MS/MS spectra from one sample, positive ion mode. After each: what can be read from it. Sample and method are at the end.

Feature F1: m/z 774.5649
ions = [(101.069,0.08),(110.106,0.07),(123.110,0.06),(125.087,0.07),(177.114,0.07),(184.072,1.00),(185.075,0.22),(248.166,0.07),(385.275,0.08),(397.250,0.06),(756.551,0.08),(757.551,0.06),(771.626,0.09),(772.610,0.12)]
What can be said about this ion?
Likely formula C42H80NO9P ([M+H]+, ion C42H81NO9P+). Likely class: Glycerophospholipids. (p = 0.71). Elutes at 10.6 min.
Peak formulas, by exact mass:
756.551: C42H79NO8P+
248.166: C15H22NO2+

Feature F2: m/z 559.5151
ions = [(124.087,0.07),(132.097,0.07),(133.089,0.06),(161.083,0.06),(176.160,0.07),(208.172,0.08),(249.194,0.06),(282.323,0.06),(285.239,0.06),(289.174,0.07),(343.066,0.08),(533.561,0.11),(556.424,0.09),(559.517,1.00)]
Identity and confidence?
Tentative composition C34H68N2NaO2+. Another ion of the same compound would help confirm this. Elutes at 10.6 min.

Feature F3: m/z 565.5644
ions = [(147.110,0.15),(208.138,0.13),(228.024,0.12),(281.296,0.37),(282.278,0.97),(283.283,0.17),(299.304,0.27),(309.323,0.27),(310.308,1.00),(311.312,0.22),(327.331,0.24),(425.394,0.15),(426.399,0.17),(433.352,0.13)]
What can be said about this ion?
Tentatively N-[2-(hexadecanoylamino)ethyl]octadecanamide, CCCCCCCCCCCCCCCCCC(=O)NCCNC(=O)CCCCCCCCCCCCCCC or a related isomer (C36H72N2O2, [M+H]+). A better scan would help confirm this. (p = 0.69). Elutes at 10.5 min.
Peak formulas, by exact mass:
310.308: C20H40NO+
309.323: C20H41N2+
299.304: C18H39N2O+
282.278: C18H36NO+
281.296: C18H37N2+
Structure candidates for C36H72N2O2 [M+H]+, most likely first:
N-[2-(hexadecanoylamino)ethyl]octadecanamide, CCCCCCCCCCCCCCCCCC(=O)NCCNC(=O)CCCCCCCCCCCCCCC (0.69)
none of these (0.31)

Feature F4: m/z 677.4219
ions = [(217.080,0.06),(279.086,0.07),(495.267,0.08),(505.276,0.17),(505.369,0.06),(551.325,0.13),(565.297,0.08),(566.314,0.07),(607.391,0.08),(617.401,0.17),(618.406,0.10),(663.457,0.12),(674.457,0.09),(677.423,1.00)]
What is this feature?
Mass differences fit C2H4O2 to 617.401. Elutes at 9.6 min.

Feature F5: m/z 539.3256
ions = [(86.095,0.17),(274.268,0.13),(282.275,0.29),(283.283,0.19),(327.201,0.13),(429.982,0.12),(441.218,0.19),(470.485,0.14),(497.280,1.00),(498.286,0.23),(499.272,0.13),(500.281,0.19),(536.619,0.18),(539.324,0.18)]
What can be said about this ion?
Mass differences fit C3H6 to 497.280. Fragments with one fitting formula: 86.095 C5H12N+. Elutes at 10.4 min.

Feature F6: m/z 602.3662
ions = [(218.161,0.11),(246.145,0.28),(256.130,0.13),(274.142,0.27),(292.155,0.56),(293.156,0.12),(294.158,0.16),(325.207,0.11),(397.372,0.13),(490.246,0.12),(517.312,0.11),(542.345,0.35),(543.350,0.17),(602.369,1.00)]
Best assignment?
Mass differences fit C2H4O2 to 542.345. Elutes at 9.0 min.

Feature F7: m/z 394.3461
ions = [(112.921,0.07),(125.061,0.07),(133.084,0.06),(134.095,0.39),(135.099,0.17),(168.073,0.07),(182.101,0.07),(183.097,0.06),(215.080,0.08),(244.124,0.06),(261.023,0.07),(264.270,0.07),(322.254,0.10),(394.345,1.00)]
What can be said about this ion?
Ion formula C28H44N+; adduct and structure open. A better scan would help confirm this. Elutes at 10.6 min.

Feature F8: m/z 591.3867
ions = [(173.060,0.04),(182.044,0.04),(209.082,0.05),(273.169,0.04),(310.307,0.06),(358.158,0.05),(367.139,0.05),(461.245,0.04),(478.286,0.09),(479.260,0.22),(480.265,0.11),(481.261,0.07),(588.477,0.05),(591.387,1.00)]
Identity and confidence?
Tentative composition C34H55O8+. A better scan would help confirm this. Elutes at 9.6 min.

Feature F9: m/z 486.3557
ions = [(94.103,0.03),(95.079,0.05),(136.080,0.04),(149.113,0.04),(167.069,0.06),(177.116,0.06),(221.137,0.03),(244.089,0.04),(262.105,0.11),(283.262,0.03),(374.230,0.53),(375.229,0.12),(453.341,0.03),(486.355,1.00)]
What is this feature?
Likely formula C28H49NO4 ([M+Na]+, ion C28H49NNaO4+). Likely class: Fatty Acyls. Another ion of the same compound would help confirm this. (p = 0.79). Elutes at 9.9 min.
Peak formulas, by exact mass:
486.355: C28H49NNaO4+ precursor
374.230: C20H33NNaO4+
283.262: C18H35O2+

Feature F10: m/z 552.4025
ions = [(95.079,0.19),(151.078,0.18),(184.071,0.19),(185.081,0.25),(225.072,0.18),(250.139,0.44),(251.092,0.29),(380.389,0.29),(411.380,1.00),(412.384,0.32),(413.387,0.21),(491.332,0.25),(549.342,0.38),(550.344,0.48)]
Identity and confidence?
Tentative composition C28H59NO7P+. Elutes at 9.3 min.

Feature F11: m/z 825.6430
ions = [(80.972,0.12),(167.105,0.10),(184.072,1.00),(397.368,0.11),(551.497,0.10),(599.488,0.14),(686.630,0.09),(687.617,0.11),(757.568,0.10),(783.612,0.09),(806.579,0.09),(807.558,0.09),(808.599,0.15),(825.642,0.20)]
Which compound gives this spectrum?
Tentative composition C47H90N2O7P+. A better scan would help confirm this. (p = 0.66). Elutes at 8.9 min.
Peak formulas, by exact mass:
825.642: C47H90N2O7P+ precursor
167.105: C10H15O2+

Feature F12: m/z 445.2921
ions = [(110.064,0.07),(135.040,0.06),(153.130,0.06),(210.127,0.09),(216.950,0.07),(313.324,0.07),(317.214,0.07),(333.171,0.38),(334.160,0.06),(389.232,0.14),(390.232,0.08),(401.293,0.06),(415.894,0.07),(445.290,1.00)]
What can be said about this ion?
Tentative composition C25H42NaO5+. Another ion of the same compound would help confirm this. Elutes at 9.0 min.

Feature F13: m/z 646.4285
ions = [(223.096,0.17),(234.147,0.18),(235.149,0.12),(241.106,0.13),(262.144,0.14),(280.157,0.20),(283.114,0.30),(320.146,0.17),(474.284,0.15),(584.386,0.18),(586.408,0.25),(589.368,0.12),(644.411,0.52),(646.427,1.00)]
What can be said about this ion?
Mass differences fit C2H4O2 to 586.408. Elutes at 9.6 min.

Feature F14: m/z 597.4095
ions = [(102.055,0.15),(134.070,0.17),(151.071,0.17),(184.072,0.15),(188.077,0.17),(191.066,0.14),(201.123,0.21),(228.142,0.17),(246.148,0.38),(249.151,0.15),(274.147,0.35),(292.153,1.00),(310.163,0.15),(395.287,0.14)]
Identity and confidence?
Ranked ion formulas (unconfirmed): C32H57N2O8+, score 0.08. Fragments with one fitting formula: 102.055 C4H8NO2+. Elutes at 9.0 min.

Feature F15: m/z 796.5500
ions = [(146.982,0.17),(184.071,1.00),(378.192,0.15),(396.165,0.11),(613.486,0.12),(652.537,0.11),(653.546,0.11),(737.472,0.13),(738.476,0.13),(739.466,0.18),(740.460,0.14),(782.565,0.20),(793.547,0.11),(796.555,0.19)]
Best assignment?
Tentative composition C44H79NO9P+. (p = 0.58). Elutes at 9.1 min.
Peak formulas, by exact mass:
796.555: C44H79NO9P+ precursor
737.472: C41H70O9P+
653.546: C43H73O4+
378.192: C20H28NO6+

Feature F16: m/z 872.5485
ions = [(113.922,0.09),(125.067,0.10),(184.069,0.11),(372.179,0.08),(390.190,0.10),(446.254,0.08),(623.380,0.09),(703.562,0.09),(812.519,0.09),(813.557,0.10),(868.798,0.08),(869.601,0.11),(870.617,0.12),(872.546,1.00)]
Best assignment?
Tentative composition C47H80NNaO10P+. Another ion of the same compound would help confirm this. Elutes at 10.3 min.

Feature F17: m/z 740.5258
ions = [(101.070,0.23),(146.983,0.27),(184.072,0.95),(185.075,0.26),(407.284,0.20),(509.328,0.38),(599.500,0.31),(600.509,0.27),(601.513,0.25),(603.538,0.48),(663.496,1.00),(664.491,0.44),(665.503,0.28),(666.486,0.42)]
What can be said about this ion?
Tentative composition C41H75NO8P+. (p = 0.58). Elutes at 10.0 min.
Peak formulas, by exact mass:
664.491: C35H71NO8P+
663.496: C36H72O8P+
603.538: C39H71O4+
600.509: C35H71NO4P+
599.500: C39H67O4+
146.983: C4H4O4P+

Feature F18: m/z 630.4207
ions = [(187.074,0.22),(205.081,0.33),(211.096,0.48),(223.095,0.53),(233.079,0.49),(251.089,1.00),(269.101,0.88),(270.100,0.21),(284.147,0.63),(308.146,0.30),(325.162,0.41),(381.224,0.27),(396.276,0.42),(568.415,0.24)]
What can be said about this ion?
Tentative composition C33H60NO10+. A better scan would help confirm this. (p = 0.75). Elutes at 9.3 min.
Peak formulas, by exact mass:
396.276: C22H38NO5+
381.224: C21H33O6+
325.162: C17H25O6+
308.146: C16H22NO5+
284.147: C14H22NO5+
269.101: C13H17O6+
251.089: C13H15O5+
233.079: C13H13O4+
223.095: C12H15O4+
211.096: C11H15O4+
187.074: C12H11O2+

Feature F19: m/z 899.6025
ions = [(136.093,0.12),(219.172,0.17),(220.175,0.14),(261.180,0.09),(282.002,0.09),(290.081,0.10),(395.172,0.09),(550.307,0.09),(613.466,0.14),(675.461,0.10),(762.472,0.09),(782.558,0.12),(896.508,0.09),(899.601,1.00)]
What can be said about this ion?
Tentative composition C56H83O9+. Another ion of the same compound would help confirm this. Elutes at 10.1 min.

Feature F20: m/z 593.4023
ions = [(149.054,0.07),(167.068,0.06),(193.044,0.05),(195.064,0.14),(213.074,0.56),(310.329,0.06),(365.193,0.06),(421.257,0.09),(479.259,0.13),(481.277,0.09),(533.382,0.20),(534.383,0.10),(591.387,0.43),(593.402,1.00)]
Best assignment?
[M+Na]+ of C32H58O8; best candidate, uncertain: tris(2-ethylhexyl) 2-acetyloxypropane-1,2,3-tricarboxylate, CCCCC(CC)COC(=O)CC(CC(=O)OCC(CC)CCCC)(OC(C)=O)C(=O)OCC(CC)CCCC. Likely class: Carboxylic acids and derivatives. (p = 0.54). Elutes at 10.2 min.
Peak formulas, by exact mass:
593.402: C32H58NaO8+ precursor
481.277: C24H42NaO8+
479.259: C24H40NaO8+
421.257: C22H38NaO6+
365.193: C18H30NaO6+
195.064: C10H11O4+
167.068: C7H12NaO3+
Structure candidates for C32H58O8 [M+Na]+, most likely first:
tris(2-ethylhexyl) 2-acetyloxypropane-1,2,3-tricarboxylate, CCCCC(CC)COC(=O)CC(CC(=O)OCC(CC)CCCC)(OC(C)=O)C(=O)OCC(CC)CCCC (0.54)
CC(=O)OC(CC(=O)OCCCCCC(C)C)(CC(=O)OCCCCCC(C)C)C(=O)OCCCCCC(C)C (0.06)
none of these (0.40)

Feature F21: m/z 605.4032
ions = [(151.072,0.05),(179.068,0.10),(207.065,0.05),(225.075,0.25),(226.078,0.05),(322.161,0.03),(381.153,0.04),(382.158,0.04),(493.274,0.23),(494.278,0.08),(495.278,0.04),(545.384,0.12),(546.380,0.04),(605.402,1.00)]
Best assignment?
Tentative composition C33H58NaO8+. (p = 0.69). Elutes at 10.3 min.
Peak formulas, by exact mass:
605.402: C33H58NaO8+ precursor
493.274: C25H42NaO8+
381.153: C17H26NaO8+
225.075: C11H13O5+
207.065: C11H11O4+
151.072: C7H12NaO2+

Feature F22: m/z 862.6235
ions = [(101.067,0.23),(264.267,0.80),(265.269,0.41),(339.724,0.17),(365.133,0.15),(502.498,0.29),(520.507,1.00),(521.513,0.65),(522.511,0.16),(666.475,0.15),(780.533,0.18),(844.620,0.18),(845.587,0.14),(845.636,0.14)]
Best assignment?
Probably Hex2Cer 34:1;O2, C46H87NO13, as [M+H]+. (p = 0.86). Elutes at 10.5 min.
Peak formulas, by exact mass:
666.475: C34H68NO11+
520.507: C34H66NO2+
502.498: C34H64NO+
264.267: C18H34N+

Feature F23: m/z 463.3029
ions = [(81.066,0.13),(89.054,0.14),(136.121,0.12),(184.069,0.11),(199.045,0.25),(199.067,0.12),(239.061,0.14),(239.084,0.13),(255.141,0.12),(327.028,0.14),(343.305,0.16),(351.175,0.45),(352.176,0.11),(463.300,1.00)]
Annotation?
Tentative composition C26H40N4NaO2+. Another ion of the same compound would help confirm this. Elutes at 9.0 min.

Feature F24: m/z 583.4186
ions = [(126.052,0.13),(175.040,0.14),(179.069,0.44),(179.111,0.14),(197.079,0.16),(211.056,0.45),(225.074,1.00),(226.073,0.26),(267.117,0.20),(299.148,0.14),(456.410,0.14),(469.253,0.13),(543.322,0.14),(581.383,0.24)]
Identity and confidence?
Tentative composition C33H59O8+. Another ion of the same compound would help confirm this. Elutes at 10.3 min.

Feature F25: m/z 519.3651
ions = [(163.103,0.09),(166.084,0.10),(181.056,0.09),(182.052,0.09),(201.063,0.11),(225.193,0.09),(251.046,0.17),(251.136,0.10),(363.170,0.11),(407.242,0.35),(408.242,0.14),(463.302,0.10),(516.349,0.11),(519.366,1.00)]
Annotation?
Tentative composition C29H52NaO6+. A better scan would help confirm this. Elutes at 10.4 min.

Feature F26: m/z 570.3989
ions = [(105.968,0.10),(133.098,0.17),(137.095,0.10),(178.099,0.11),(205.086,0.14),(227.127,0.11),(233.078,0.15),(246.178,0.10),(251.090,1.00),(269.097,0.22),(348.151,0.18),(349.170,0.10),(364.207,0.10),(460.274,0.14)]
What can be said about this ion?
Not annotated. Elutes at 9.3 min.

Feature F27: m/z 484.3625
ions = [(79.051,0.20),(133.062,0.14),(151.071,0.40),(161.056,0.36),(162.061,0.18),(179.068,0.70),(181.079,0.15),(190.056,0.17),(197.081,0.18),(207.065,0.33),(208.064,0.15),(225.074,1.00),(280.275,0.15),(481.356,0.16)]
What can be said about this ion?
Tentative composition C27H50NO6+. A better scan would help confirm this. Much of the strong signal is not assigned to this ion. Elutes at 9.4 min.

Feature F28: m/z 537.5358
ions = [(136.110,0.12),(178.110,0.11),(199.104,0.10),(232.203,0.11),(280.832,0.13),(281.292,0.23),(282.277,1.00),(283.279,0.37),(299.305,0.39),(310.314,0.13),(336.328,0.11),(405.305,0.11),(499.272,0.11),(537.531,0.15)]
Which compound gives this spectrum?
Tentative composition C34H69N2O2+. A better scan would help confirm this. (p = 0.72). Elutes at 10.6 min.
Peak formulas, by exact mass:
537.531: C34H69N2O2+ precursor
299.305: C18H39N2O+
282.277: C18H36NO+
281.292: C18H37N2+
232.203: C16H26N+
Structure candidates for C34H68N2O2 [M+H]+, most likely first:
N-[2-(hexadecanoylamino)ethyl]hexadecanamide, CCCCCCCCCCCCCCCC(=O)NCCNC(=O)CCCCCCCCCCCCCCC (0.13)
none of these (0.87)

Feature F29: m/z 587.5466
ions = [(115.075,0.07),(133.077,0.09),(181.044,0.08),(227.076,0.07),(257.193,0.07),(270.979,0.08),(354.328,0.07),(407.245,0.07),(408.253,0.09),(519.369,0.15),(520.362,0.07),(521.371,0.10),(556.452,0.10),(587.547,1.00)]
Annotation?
Tentative composition C36H72N2NaO2+. Another ion of the same compound would help confirm this. Elutes at 10.5 min.

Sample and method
Source given for the study: Homo sapiens
Instrument: maXis
Study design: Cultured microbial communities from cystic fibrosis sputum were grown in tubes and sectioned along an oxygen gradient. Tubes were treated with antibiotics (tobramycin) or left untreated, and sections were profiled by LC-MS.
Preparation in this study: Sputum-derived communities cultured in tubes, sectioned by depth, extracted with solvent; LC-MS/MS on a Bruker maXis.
Material: sputum culture section
Treatment: tobramycin
Title: 3D WinCF Tubes
Tags: cystic fibrosis
Accession: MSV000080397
